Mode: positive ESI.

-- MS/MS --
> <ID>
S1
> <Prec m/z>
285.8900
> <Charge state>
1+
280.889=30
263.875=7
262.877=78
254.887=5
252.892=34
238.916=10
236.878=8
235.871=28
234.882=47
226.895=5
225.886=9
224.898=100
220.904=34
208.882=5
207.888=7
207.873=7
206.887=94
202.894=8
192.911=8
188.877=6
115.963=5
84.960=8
Reads as inorganic or metal-containing ion. RT = 11.9 min

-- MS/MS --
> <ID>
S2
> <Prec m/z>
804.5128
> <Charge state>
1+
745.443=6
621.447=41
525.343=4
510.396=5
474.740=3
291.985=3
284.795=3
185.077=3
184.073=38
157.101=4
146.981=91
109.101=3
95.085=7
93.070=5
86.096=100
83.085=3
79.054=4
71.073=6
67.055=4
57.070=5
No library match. No formula scored well. Small ions: 95.085 C7H11+, 86.096 C5H12N+, 57.070 C4H9+. RT = 8.4 min

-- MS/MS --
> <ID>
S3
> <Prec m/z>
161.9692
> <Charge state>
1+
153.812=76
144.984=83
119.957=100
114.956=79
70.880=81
Reads as inorganic or metal-containing ion. RT = 10.7 min

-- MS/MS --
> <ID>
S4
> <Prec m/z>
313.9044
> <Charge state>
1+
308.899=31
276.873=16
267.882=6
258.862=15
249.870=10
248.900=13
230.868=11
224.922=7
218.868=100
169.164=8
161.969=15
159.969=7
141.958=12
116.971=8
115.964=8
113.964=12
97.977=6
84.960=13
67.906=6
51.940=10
Reads as inorganic or metal-containing ion. RT = 11.9 min

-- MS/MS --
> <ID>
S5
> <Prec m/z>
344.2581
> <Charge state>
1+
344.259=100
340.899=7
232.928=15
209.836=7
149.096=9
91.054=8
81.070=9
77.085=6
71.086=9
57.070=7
Best ion formula, uncertain: C22H34NO2+. RT = 6.7 min.
Peak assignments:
- 57.070 C4H9+
- 71.086 C5H11+
- 81.070 C6H9+
- 91.054 C7H7+
- 149.096 C10H13O+ loss of C12H21NO
- 344.259 C22H34NO2+ precursor

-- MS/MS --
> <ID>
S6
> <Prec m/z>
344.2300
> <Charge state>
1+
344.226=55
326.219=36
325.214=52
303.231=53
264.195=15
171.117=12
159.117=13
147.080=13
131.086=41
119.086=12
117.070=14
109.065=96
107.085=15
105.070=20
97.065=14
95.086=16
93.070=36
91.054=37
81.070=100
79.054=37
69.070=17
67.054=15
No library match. No formula scored well. Neutral losses: H2O to 326.219. Small ions: 159.117 C12H15+, 131.086 C10H11+, 119.086 C9H11+, 117.070 C9H9+, 109.065 C7H9O+, 107.085 C8H11+, 105.070 C8H9+, 97.065 C6H9O+, 95.086 C7H11+, 93.070 C7H9+, 91.054 C7H7+, 81.070 C6H9+, 79.054 C6H7+, 69.070 C5H9+, 67.054 C5H7+. Commonly read as 91.054 (benzyl or tropylium), though other structures fit. RT = 6.6 min

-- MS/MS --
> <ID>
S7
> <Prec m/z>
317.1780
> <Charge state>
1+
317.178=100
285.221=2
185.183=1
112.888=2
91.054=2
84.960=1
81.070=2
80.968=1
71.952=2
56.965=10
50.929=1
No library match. No formula scored well. Small ions: 91.054 C7H7+, 81.070 C6H9+. Commonly read as 91.054 (benzyl or tropylium), though other structures fit. RT = 7.5 min

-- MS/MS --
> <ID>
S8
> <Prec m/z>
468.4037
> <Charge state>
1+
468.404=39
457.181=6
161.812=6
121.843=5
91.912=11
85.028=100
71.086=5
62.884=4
Best ion formula, uncertain: C28H54NO4+. RT = 7.9 min.
Peak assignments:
- 71.086 C5H11+
- 85.028 C4H5O2+
- 468.404 C28H54NO4+ precursor

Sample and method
Source: Mus musculus
Mass spectrometer: Q Exactive
Preparation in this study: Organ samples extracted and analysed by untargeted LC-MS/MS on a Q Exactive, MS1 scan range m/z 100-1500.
Run details: material: liver; sex: female
Dataset: ABX 3D Mouse Plates 22-28
Repository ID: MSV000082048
